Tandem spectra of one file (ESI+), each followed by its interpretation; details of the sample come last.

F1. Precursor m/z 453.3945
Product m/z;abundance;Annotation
149.1331;0.03;
153.1281;0.15;
157.1216;1.00;C9H17O2+
158.1260;0.11;
205.1939;0.04;C15H25+
213.1837;0.12;C13H25O2+
267.1223;0.03;
Assignment: Best ion formula, uncertain: C28H53O4+. Likely class: Fatty Acyls. Estimated probability 0.81. Elutes at 7.0 min.

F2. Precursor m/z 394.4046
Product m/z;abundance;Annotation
156.1372;0.02;C9H18NO+
157.1378;0.01;
158.1517;0.01;
170.1541;0.02;C10H20NO+
172.1705;0.01;
184.1706;0.03;
193.0807;0.01;
198.1839;0.01;C12H24NO+
209.0775;0.01;
212.2010;0.01;C13H26NO+
223.0903;0.01;
226.2164;0.02;C14H28NO+
235.1340;0.01;
240.2332;0.01;
254.2484;0.01;
282.2799;0.02;
283.2846;0.01;
296.2973;0.01;
310.3100;0.02;C20H40NO+ loss of C6H12
326.3415;0.13;C21H44NO+ loss of C5H8
327.3479;0.02;
335.1825;0.01;
335.2162;0.01;
338.3443;0.01;
339.3395;0.01;
394.4041;1.00;C26H52NO+ precursor
Assignment: Tentatively N-butyldocos-13-enamide, CCCCCCCCC=CCCCCCCCCCCCC(=O)NCCCC or a related isomer (C26H51NO, [M+H]+). Likely class: Fatty Acyls. Estimated probability 0.50. Elutes at 7.1 min.
Structure candidates for C26H51NO [M+H]+, most likely first: N-butyldocos-13-enamide, CCCCCCCCC=CCCCCCCCCCCCC(=O)NCCCC 40% | N-octyloctadec-9-enamide, CCCCCCCCC=CCCCCCCCC(=O)NCCCCCCCC 11% | N,N-dibutyloctadec-9-enamide, CCCCCCCCC=CCCCCCCCC(=O)N(CCCC)CCCC 3% | something else 46%

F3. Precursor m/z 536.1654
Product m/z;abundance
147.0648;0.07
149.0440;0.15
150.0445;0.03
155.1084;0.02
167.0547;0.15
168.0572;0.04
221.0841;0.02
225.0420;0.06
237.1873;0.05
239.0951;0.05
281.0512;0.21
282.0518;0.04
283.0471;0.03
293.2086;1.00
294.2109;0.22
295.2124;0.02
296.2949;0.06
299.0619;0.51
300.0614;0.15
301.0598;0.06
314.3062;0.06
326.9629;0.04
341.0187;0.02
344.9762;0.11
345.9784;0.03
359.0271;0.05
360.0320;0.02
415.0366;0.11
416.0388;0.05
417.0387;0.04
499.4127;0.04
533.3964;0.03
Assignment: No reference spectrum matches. No formula scored well. Small ions: 149.0440 C5H9O5+, 147.0648 C6H11O4+. Elutes at 7.1 min.

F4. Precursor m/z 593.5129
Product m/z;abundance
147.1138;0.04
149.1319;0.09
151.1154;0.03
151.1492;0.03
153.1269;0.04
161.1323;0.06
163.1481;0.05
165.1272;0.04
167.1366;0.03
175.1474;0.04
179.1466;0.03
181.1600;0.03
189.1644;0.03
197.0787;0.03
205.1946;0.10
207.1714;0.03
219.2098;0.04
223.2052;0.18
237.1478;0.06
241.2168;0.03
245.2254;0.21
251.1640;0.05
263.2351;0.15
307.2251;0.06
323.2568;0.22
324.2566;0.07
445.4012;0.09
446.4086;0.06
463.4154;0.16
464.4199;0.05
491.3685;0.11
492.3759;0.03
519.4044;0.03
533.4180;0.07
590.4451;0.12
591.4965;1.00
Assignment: Best ion formula, uncertain: C37H69O5+. This scan alone may not settle the call. Elutes at 7.1 min.

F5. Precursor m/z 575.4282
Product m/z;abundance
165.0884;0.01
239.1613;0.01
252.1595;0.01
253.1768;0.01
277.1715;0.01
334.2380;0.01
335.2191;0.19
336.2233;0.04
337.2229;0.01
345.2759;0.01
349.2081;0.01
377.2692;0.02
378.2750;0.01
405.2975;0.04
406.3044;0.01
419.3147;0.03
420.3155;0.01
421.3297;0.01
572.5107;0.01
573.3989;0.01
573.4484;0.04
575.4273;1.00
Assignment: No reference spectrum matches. Formula candidates: C33H60NaO6+, score 0.09. Elutes at 7.2 min.

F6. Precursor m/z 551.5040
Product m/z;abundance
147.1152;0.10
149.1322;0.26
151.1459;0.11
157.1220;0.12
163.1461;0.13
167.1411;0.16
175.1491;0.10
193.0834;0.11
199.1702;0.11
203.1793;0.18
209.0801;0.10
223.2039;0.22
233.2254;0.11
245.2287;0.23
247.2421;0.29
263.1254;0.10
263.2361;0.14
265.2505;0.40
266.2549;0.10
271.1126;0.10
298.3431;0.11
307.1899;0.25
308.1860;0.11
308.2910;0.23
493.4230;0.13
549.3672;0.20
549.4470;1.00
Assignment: Best ion formula, uncertain: C35H67O4+. Elutes at 7.2 min.

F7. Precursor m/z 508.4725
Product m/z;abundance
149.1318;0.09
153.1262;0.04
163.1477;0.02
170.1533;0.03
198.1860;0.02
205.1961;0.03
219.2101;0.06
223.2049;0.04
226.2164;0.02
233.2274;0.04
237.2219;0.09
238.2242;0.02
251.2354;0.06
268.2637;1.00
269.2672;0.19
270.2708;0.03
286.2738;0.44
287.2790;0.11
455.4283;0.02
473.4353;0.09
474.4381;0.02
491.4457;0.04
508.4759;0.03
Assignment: Best ion formula, uncertain: C32H62NO3+. This scan alone may not settle the call. Elutes at 7.3 min.

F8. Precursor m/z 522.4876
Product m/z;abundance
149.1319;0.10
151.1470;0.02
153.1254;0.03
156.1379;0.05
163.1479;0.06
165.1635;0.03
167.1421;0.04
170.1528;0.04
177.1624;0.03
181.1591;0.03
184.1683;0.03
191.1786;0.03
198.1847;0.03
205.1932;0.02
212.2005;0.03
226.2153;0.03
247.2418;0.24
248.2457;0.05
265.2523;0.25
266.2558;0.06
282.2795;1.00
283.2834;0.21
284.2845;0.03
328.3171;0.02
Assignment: Best ion formula, uncertain: C33H64NO3+. This scan alone may not settle the call. Elutes at 7.3 min.

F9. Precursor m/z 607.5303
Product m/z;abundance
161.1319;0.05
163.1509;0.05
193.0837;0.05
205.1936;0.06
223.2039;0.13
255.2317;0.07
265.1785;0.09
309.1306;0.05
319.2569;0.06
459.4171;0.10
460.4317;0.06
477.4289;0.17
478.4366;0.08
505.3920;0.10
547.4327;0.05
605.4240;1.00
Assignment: Best ion formula, uncertain: C38H71O5+. This scan alone may not settle the call. Elutes at 7.4 min.

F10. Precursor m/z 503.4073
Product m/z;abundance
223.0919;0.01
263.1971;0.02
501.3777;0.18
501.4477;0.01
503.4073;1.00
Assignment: Composition C30H56NaO4+; not identified further. This ion alone may not settle the call. Elutes at 7.5 min.

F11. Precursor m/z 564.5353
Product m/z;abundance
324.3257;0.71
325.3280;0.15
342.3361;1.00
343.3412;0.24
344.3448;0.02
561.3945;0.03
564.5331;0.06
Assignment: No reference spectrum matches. Formula candidates: C36H70NO3+, score 0.79. The first would be C36H69NO3 as [M+H]+. Assuming C36H70NO3+: fragments: 342.3361 C21H44NO2+, 324.3257 C21H42NO+. Elutes at 7.6 min.

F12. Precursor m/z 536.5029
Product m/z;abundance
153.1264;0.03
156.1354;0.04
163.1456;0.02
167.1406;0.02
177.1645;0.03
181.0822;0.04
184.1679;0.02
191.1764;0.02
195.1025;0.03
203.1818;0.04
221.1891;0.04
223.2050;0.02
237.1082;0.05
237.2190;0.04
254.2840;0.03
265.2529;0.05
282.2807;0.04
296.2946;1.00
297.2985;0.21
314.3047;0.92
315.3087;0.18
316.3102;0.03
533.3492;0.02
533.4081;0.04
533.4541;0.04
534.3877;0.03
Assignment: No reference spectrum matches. Formula candidates: C34H66NO3+, score 0.17. Elutes at 7.7 min.

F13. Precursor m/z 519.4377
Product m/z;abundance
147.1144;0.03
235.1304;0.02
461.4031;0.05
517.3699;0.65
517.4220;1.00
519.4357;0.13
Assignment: Best ion formula, uncertain: C31H60NaO4+. This ion alone may not settle the call. Elutes at 7.7 min.

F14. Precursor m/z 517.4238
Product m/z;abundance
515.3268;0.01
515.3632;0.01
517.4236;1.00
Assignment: Best ion formula, uncertain: C31H58NaO4+. This ion alone may not settle the call. Elutes at 7.7 min.

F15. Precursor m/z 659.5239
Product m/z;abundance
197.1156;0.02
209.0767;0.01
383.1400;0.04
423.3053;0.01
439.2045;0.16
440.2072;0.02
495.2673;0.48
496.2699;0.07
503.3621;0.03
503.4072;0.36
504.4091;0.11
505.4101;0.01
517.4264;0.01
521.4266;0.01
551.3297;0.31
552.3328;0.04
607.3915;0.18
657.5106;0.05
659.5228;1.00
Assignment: Best ion formula, uncertain: C39H72NaO6+. This scan alone may not settle the call. Elutes at 7.7 min.

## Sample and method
Acquired on: maXis
Sample: material: synthetic acyl ester mixture with fatty acid C15:1; run type: standard; method: LC-MS/MS, maXis Q-ToF, positive mode
Dataset: Synthetic mixtures of acyl esters
